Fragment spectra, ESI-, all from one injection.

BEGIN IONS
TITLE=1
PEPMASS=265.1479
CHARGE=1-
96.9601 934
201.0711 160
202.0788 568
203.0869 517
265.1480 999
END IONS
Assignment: Likely Dodecyl sulfate, CCCCCCCCCCCCOS(=O)(=O)O or a close isomer (C12H26O4S, [M-H]-). It comes off at 511 s. CE 40.

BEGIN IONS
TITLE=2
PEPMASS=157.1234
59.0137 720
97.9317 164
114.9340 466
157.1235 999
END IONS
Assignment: Ion C9H17O2-, likely [M-H]- of C9H18O2; structure open. It comes off at 504 s. CE 40.
Possible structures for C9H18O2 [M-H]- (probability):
  3,5,5-trimethyl-hexanoic acid, CC(CC(=O)O)CC(C)(C)C, p=25%
  Heptyl acetate, CCCCCCCOC(C)=O, p=6%
  4-Methyl-octanoic Acid, CCCCC(C)CCC(=O)O, p=4%
  7-methyloctanoic acid, CC(C)CCCCCC(=O)O, p=4%
  other, p=61%
Annotated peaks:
  157.1235 precursor
  59.0137 C2H3O2- (loss of C7H14)

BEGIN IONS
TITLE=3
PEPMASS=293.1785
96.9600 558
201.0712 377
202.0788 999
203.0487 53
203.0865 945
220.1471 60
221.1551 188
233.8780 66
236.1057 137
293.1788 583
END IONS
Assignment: Probably not a sample metabolite as such: copper adduct ion, CuC14H32NO-. It comes off at 504 s. CE 40.

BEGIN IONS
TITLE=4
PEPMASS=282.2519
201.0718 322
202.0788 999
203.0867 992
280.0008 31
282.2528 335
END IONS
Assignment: Composition C18H33O2-; not identified further. The selected precursor is its M+1 isotope peak. It comes off at 509 s. CE 40.

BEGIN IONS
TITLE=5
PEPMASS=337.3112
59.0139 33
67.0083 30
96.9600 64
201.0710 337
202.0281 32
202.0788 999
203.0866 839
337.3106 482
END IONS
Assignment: Composition C22H41O2-; not identified further. Some main peaks are unassigned, so the spectrum may be mixed. It comes off at 508 s. CE 40.

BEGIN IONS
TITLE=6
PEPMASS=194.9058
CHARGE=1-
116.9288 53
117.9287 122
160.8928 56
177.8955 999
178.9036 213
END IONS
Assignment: Likely inorganic or metal-containing ion. It comes off at 508 s. CE 40.

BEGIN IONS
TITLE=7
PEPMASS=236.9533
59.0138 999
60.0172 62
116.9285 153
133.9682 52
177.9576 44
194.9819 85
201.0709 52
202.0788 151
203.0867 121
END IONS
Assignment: Formula candidates: C6H5O6S2- (43% of fragment height). Top candidate: [M-H]- of C6H6O6S2. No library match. The spectrum may be mixed. It comes off at 503 s. CE 40.

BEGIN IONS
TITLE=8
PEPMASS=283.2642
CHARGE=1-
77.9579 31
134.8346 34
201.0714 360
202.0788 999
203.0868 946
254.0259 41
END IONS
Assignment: Composition C18H35O2-; not identified further. Some main peaks are unassigned, so the spectrum may be mixed. It comes off at 510 s. CE 40.

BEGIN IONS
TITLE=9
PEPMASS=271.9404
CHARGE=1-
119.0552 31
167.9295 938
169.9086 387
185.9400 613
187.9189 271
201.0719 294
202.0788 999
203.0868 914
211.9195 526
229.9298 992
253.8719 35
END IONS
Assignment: Mass differences fit C2H2O to 229.9298, C2H4O2 to 211.9195, C3H2O3 to 185.9400. No formula scored well. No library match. It comes off at 509 s. CE 40.

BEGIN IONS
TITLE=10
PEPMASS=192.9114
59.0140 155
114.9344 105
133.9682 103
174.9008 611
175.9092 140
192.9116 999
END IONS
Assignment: Likely inorganic or metal-containing ion. It comes off at 510 s. CE 40.

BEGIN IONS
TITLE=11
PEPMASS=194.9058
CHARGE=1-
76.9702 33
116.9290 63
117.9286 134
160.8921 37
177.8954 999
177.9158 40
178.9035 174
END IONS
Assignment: Likely inorganic or metal-containing ion. It comes off at 502 s. CE 40.

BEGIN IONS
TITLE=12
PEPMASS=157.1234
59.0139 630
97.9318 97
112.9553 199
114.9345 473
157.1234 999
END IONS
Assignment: Ion C9H17O2-, likely [M-H]- of C9H18O2; structure open. It comes off at 510 s. CE 40.

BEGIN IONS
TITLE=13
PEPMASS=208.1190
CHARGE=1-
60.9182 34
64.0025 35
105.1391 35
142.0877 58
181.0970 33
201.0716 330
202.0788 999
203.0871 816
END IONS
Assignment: Tentative composition C8H18NO5-. Some main peaks are unassigned, so the spectrum may be mixed. It comes off at 511 s. CE 40.

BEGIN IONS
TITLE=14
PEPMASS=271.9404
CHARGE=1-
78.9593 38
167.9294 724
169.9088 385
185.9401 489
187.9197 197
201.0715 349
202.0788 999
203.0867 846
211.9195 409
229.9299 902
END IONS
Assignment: Mass differences fit C2H2O to 229.9299, C2H4O2 to 211.9195, C3H2O3 to 185.9401. No formula scored well. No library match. It comes off at 503 s. CE 40.

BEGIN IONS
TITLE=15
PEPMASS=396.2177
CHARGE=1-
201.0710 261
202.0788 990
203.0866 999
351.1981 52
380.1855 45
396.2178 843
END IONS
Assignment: Formula candidates: C24H30NO4- (85% of fragment height). Top candidate: [M-H]- of C24H31NO4. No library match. It comes off at 510 s. CE 40.

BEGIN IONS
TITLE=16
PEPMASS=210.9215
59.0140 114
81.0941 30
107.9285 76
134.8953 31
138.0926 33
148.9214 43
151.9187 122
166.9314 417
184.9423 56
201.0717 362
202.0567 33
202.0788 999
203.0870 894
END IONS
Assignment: Mass differences fit CO2 to 166.9314. No formula scored well. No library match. The spectrum may be mixed. It comes off at 510 s. CE 40.

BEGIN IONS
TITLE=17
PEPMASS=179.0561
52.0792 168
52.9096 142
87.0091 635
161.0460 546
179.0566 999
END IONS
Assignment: [M-H]- of C6H12O6; a weak lead is myo-Inositol, OC1C(O)C(O)C(O)C(O)C1O or something close to it. It comes off at 504 s. CE 30.
Possible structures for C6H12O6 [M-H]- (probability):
  myo-Inositol, OC1C(O)C(O)C(O)C(O)C1O, p=41%
  2,3,3,4,6-pentahydroxyhexanal, O=CC(O)C(O)(O)C(O)CCO, p=4%
  other, p=55%
Annotated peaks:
  179.0566 precursor
  161.0460 C6H9O5- (loss of H2O)
  87.0091 C3H3O3- (loss of C3H8O3)

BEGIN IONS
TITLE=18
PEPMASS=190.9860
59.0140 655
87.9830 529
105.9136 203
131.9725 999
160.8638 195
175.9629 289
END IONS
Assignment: Likely inorganic or metal-containing ion. It comes off at 507 s. CE 40.

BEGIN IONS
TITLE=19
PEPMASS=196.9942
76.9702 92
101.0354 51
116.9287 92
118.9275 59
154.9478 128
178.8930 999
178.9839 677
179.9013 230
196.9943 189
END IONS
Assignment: Likely inorganic or metal-containing ion. The spectrum may be mixed. It comes off at 510 s. CE 40.

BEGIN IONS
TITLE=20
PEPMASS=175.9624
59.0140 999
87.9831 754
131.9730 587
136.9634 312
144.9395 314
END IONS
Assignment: Likely inorganic or metal-containing ion. It comes off at 507 s. CE 40.

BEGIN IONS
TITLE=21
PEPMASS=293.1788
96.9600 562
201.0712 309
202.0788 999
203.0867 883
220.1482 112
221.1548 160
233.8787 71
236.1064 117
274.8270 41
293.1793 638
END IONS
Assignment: Probably not a sample metabolite as such: copper adduct ion, CuC14H32NO-. It comes off at 509 s. CE 40.

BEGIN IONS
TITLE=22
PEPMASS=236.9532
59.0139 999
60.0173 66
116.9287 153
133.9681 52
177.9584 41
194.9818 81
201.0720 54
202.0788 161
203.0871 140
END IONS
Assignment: Formula candidates: C6H5O6S2- (44% of fragment height). Top candidate: [M-H]- of C6H6O6S2. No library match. The spectrum may be mixed. It comes off at 508 s. CE 40.

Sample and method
Acquired on: Thermo Orbitrap Exploris 120
Run type: pooled QC
Sample: chromatography: HILIC; Premier ZHILIC column (2.1 × 100 mm, 1.7 μm); material: Colon
Data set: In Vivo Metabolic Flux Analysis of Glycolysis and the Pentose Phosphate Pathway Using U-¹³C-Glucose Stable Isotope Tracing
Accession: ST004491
